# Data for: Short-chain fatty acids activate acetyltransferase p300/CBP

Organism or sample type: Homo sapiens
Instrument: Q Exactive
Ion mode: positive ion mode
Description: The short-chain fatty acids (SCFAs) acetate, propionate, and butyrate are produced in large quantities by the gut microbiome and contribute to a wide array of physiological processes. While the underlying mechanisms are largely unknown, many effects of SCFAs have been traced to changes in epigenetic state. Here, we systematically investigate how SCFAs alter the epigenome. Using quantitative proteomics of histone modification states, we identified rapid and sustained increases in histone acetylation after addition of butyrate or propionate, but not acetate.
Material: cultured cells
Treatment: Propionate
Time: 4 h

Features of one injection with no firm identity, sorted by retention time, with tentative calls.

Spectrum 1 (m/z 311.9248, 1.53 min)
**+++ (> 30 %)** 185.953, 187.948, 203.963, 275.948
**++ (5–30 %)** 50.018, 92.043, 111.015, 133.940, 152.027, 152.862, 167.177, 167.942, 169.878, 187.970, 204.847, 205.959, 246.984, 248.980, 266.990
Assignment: Reads as inorganic or metal-containing ion.

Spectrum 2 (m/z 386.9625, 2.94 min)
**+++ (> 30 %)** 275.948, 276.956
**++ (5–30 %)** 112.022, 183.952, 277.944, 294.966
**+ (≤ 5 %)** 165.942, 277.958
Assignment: Reads as inorganic or metal-containing ion.

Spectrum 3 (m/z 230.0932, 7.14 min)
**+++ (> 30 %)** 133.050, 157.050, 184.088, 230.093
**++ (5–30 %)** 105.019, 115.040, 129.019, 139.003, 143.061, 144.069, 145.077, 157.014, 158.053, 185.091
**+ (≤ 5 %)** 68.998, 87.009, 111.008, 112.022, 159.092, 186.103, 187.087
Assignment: Losses from the precursor: CH2O2 to 184.088. Assigned ions: 184.088 C11H10N3+, 145.077 C9H9N2+, 143.061 C9H7N2+, 68.998 C3HO2+. C12H12N3O2+; most likely C12H11N3O2 as [M+H]+. No structure assigned. Much of the strong signal is not assigned to this ion.

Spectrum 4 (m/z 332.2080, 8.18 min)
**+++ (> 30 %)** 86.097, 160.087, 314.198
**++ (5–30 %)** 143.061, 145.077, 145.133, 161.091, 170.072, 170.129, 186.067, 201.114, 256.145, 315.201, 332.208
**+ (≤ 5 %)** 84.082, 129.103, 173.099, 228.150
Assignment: Losses from the precursor: H2O to 314.198. By mass alone: 170.072 C10H8N3+, 160.087 C9H10N3+, 145.077 C9H9N2+, 143.061 C9H7N2+. No formula scored well. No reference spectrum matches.

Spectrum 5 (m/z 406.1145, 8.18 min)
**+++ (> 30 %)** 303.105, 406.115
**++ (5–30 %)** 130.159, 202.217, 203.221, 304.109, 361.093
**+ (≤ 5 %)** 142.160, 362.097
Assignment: Losses from the precursor: CH3NO to 361.093. By mass alone: 130.159 C8H20N+. No formula scored well. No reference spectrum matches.

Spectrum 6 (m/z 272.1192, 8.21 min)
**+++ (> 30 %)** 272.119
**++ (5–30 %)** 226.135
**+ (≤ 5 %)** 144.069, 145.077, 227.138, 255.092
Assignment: Composition C18H14N3+; not identified further. This scan alone may not settle the call.

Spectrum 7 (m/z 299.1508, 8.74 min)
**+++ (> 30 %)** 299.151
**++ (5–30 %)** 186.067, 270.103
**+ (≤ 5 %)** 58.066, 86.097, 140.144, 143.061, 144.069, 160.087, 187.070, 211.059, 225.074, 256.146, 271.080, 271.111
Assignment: By mass alone: 160.087 C9H10N3+, 143.061 C9H7N2+. No formula scored well. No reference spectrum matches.

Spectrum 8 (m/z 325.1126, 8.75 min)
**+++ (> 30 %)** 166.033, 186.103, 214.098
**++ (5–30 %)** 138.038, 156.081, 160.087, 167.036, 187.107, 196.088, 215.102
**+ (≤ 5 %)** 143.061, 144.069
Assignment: Peaks explained: 214.098 C12H12N3O+, 166.033 C8H8NOS+. C17H17N4OS+; most likely C17H16N4OS as [M+H]+. No structure assigned.

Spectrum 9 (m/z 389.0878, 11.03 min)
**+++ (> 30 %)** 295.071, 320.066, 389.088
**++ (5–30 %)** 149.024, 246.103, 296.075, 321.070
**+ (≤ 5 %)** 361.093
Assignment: Formula candidates: C20H16ClF2N2O2+ (72% of fragment height). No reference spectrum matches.

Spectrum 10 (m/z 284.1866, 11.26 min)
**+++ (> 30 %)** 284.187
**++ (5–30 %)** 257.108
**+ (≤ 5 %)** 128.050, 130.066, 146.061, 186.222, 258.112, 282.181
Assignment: No formula scored well. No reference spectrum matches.
